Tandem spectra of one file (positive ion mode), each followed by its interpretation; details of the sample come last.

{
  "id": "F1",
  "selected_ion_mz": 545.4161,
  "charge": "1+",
  "data": [[545.4170, 24, "C32H58NaO5+ precursor"], [542.9667, 6], [421.7067, 6], [234.1198, 11], [233.1148, 100, "C12H18NaO3+"], [193.1234, 6, "C12H17O2+"], [140.9245, 5], [89.0595, 7], [81.0699, 5, "C6H9+"], [80.9849, 5], [57.0704, 4], [53.9441, 4]]
}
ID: Ion formula probably C32H58NaO5+. This scan alone may not settle the call. Observed at 6.1 min.

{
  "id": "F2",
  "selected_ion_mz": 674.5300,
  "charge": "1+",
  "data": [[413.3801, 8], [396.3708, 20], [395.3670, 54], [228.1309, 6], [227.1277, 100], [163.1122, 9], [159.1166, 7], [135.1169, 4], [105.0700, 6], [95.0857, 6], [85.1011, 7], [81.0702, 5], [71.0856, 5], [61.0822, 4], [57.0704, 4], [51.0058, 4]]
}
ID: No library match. No formula scored well. Low-mass fragments fit 163.1122 C11H15O+, 159.1166 C12H15+, 105.0700 C8H9+, 95.0857 C7H11+, 85.1011 C6H13+, 81.0702 C6H9+. Observed at 6.0 min.

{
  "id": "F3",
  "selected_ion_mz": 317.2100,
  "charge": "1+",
  "data": [[317.2086, 100, "C18H30NaO3+ precursor"], [299.1997, 2, "C18H28NaO2+"], [255.2317, 4], [150.0631, 24], [149.0598, 27, "C9H9O2+"], [135.1167, 2, "C10H15+"], [133.1010, 2], [125.0960, 4], [113.0597, 41, "C6H9O2+"], [109.1011, 4, "C8H13+"], [107.0855, 2, "C8H11+"], [106.0368, 5], [105.0333, 5, "C7H5O+"], [97.1014, 4, "C7H13+"], [95.0854, 4, "C7H11+"], [93.0700, 2, "C7H9+"], [85.1013, 2, "C6H13+"], [81.0700, 4, "C6H9+"], [71.0858, 5, "C5H11+"], [69.0703, 2, "C5H9+"], [57.0703, 5, "C4H9+"], [55.0183, 7, "C3H3O+"]]
}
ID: Ion formula probably C18H30NaO3+. This ion alone may not settle the call. Observed at 4.8 min.

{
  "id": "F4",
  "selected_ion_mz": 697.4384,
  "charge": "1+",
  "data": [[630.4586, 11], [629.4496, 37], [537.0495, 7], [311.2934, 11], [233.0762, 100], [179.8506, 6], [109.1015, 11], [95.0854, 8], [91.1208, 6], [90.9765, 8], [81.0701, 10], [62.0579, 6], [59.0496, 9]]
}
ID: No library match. No formula scored well. Low-mass fragments fit 109.1015 C8H13+, 95.0854 C7H11+, 81.0701 C6H9+, 59.0496 C3H7O+. Observed at 7.5 min.

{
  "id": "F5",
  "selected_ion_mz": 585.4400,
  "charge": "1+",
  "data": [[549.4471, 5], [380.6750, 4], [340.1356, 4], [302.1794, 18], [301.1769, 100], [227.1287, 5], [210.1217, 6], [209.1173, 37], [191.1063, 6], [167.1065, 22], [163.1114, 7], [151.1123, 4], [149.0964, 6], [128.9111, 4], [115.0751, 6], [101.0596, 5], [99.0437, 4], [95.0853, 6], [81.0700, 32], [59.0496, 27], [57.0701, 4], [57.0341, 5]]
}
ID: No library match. No formula scored well. Low-mass fragments fit 95.0853 C7H11+, 81.0700 C6H9+, 59.0496 C3H7O+. Observed at 6.1 min.

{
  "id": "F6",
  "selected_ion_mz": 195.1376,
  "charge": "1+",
  "data": [[195.1379, 28, "C12H19O2+ precursor"], [159.1169, 25, "C12H15+"], [151.1117, 21, "C10H15O+"], [149.1327, 15, "C11H17+"], [136.0872, 11], [135.1168, 30, "C10H15+"], [135.0442, 100], [133.1010, 7], [133.0861, 7], [121.1014, 7], [107.0854, 23, "C8H11+"], [101.0600, 29, "C5H9O2+"], [95.0856, 14, "C7H11+"], [93.0698, 24, "C7H9+"], [89.0598, 32], [87.0442, 27, "C4H7O2+"], [85.0648, 44, "C5H9O+"], [85.0283, 8, "C4H5O2+"], [83.0493, 13, "C5H7O+"], [81.0700, 46, "C6H9+"], [69.0701, 7, "C5H9+"], [58.0655, 23]]
}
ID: Ion formula C12H19O2+; adduct and structure open. Observed at 7.0 min.

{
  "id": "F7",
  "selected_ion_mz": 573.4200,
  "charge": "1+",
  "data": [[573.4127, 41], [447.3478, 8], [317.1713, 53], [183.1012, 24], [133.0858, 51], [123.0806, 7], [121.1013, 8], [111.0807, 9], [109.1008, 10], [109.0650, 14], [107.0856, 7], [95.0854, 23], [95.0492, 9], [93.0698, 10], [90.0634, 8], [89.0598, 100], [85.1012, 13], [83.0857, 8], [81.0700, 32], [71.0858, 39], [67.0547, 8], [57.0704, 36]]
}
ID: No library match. No formula scored well. Low-mass fragments fit 109.1008 C8H13+, 107.0856 C8H11+, 95.0854 C7H11+, 93.0698 C7H9+, 89.0598 C4H9O2+, 85.1012 C6H13+, 83.0857 C6H11+, 81.0700 C6H9+, 71.0858 C5H11+, 67.0547 C5H7+, 57.0704 C4H9+. Observed at 5.6 min.

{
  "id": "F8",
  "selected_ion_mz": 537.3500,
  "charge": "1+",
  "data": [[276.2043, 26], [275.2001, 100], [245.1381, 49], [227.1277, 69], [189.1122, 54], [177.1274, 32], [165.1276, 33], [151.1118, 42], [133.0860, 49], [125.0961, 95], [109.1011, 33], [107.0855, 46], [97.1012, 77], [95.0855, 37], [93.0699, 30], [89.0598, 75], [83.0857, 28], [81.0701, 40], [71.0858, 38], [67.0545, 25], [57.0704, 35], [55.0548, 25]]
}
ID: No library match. No formula scored well. Low-mass fragments fit 109.1011 C8H13+, 107.0855 C8H11+, 97.1012 C7H13+, 95.0855 C7H11+, 93.0699 C7H9+, 89.0598 C4H9O2+, 83.0857 C6H11+, 81.0701 C6H9+, 71.0858 C5H11+, 67.0545 C5H7+, 57.0704 C4H9+, 55.0548 C4H7+. Observed at 4.8 min.

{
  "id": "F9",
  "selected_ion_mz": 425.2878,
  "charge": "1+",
  "data": [[389.2686, 45, "C24H37O4+"], [291.1945, 59, "C18H27O3+"], [167.1068, 42, "C10H15O2+"], [153.0910, 47, "C9H13O2+"], [133.1011, 42], [125.0961, 54], [121.1011, 53], [119.0855, 42, "C9H11+"], [111.0804, 55, "C7H11O+"], [109.1012, 82, "C8H13+"], [109.0648, 45, "C7H9O+"], [107.0855, 62, "C8H11+"], [99.0804, 90, "C6H11O+"], [97.0648, 41, "C6H9O+"], [95.0855, 100, "C7H11+"], [95.0491, 48, "C6H7O+"], [93.0699, 59, "C7H9+"], [83.0856, 47, "C6H11+"], [81.0700, 81, "C6H9+"], [71.0858, 95, "C5H11+"], [69.0701, 43, "C5H9+"], [67.0546, 52, "C5H7+"]]
}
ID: C24H41O6+; most likely C24H40O6 as [M+H]+. No structure assigned. Observed at 4.2 min.

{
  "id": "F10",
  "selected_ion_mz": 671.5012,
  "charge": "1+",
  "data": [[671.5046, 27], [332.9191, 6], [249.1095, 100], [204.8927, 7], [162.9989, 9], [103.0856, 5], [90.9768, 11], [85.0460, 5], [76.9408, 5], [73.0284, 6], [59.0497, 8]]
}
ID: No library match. No formula scored well. Low-mass fragments fit 103.0856 C4H11N2O+, 73.0284 C3H5O2+, 59.0497 C3H7O+. Observed at 7.4 min.

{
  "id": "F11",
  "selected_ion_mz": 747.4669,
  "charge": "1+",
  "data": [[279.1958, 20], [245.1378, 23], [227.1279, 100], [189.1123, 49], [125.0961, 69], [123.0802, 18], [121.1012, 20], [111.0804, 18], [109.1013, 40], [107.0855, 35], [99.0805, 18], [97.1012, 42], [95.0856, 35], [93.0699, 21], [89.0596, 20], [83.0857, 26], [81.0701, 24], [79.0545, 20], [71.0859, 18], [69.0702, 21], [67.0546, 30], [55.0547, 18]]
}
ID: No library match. Candidate ion formulas, none certain: C42H67O11+ 0.21. Low-mass fragments fit 109.1013 C8H13+, 107.0855 C8H11+, 97.1012 C7H13+, 95.0856 C7H11+, 93.0699 C7H9+, 89.0596 C4H9O2+, 83.0857 C6H11+, 81.0701 C6H9+, 79.0545 C6H7+, 71.0859 C5H11+, 69.0702 C5H9+, 67.0546 C5H7+, 55.0547 C4H7+. Observed at 4.2 min.

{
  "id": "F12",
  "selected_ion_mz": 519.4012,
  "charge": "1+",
  "data": [[519.3991, 23, "C30H56NaO5+ precursor"], [481.4317, 3], [438.2946, 3], [264.1644, 16], [263.1613, 100, "C14H24NaO3+"], [253.1430, 3], [207.0408, 2], [173.9069, 3], [165.1873, 3]]
}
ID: Ion formula probably C30H56NaO5+. Observed at 6.1 min.

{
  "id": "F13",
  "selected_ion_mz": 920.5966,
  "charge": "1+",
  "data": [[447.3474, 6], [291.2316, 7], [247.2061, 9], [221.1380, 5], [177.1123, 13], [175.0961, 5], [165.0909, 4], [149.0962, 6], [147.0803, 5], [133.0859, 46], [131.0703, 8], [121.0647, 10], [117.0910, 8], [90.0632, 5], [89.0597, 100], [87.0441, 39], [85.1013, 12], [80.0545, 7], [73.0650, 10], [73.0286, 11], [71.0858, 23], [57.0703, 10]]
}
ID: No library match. No formula scored well. Low-mass fragments fit 89.0597 C4H9O2+, 87.0441 C4H7O2+, 85.1013 C6H13+, 73.0286 C3H5O2+, 71.0858 C5H11+, 57.0703 C4H9+. Observed at 4.2 min.

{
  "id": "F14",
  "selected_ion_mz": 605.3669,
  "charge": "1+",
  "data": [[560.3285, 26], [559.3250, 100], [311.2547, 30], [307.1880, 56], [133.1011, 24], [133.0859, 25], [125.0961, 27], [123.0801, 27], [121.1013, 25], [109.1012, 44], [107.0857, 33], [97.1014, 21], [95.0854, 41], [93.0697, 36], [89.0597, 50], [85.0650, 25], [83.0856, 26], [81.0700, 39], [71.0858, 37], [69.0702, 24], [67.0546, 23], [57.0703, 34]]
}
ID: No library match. Candidate ion formulas, none certain: C32H54NaO9+ 0.09. Mass differences fit C2H6O to 559.3250. Low-mass fragments fit 109.1012 C8H13+, 107.0857 C8H11+, 97.1014 C7H13+, 95.0854 C7H11+, 93.0697 C7H9+, 89.0597 C4H9O2+, 83.0856 C6H11+, 81.0700 C6H9+, 71.0858 C5H11+, 69.0702 C5H9+, 67.0546 C5H7+, 57.0703 C4H9+. Observed at 4.8 min.

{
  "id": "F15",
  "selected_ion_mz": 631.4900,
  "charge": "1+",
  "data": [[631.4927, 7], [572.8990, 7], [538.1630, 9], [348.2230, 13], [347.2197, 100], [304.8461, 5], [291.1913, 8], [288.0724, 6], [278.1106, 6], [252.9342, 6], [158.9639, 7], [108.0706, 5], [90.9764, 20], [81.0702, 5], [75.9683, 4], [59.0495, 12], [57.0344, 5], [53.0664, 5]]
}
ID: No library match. No formula scored well. Low-mass fragments fit 81.0702 C6H9+, 59.0495 C3H7O+. Observed at 7.0 min.

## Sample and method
Organism: Homo sapiens
Instrument: Q Exactive
Study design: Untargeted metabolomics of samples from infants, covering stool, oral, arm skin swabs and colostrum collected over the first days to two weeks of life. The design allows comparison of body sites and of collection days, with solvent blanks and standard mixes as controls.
Time: day 2
Material: oral cavity swab
Method: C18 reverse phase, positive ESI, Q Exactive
Extract: ethanol-water (9:1)
Accession: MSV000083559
